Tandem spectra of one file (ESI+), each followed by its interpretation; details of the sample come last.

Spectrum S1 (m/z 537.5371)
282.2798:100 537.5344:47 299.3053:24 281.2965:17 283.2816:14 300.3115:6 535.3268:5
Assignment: Likely formula C34H68N2O2 ([M+H]+, ion C34H69N2O2+). This scan alone may not settle the call. Estimated probability 0.93. Observed at 628 s.
Annotated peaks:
  282.2798 = C18H36NO+
  299.3053 = C18H39N2O+
  537.5344 = C34H69N2O2+ (precursor)
Candidates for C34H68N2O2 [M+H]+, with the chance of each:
  N-[2-(hexadecanoylamino)ethyl]hexadecanamide, CCCCCCCCCCCCCCCC(=O)NCCNC(=O)CCCCCCCCCCCCCCC 0.45
  not listed 0.55

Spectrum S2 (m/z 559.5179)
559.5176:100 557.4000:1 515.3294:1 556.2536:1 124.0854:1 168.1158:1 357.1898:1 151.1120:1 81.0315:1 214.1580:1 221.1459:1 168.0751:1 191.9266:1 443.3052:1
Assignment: Tentative composition C34H68N2NaO2+. Another ion of the same compound would help confirm this. Observed at 628 s.

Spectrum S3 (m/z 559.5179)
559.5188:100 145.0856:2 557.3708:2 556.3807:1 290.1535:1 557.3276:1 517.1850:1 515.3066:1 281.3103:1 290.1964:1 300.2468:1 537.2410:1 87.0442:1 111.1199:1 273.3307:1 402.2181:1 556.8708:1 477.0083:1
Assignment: Tentative composition C34H68N2NaO2+. Another ion of the same compound would help confirm this. Observed at 627 s.

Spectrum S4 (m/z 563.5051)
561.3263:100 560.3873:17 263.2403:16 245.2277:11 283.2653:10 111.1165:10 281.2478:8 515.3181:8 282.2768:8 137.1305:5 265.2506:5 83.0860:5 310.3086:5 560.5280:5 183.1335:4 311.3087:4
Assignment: The ion is C36H67O4+. This scan alone may not settle the call. Some main peaks are unassigned, so the spectrum may be mixed. Observed at 622 s.

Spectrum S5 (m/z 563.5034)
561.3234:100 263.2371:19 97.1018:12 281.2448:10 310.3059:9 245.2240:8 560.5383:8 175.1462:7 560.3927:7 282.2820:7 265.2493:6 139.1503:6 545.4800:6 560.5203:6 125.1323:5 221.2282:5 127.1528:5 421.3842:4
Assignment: Tentative composition C36H67O4+. Some main peaks are unassigned, so the spectrum may be mixed. Observed at 621 s.

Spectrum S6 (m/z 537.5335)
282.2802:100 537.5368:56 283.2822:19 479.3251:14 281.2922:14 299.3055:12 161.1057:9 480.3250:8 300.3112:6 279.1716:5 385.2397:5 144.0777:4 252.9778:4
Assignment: [M+H]+ of C34H68N2O2; a weak lead is N-[2-(hexadecanoylamino)ethyl]hexadecanamide, CCCCCCCCCCCCCCCC(=O)NCCNC(=O)CCCCCCCCCCCCCCC or something close to it. Likely class: Fatty Acyls. This scan alone may not settle the call. Estimated probability 0.53. Observed at 627 s.
Annotated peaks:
  282.2802 = C18H36NO+
  299.3055 = C18H39N2O+
  537.5368 = C34H69N2O2+ (precursor)
Candidates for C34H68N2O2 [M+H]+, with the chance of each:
  N-[2-(hexadecanoylamino)ethyl]hexadecanamide, CCCCCCCCCCCCCCCC(=O)NCCNC(=O)CCCCCCCCCCCCCCC 0.53
  not listed 0.47

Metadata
Organism: Homo sapiens
MS platform: maXis
Study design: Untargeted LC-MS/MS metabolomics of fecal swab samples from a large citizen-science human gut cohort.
Clinical group: healthy
Extract: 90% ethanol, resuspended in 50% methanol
Material: feces
Data set: AmericanGut3K dataset
Repository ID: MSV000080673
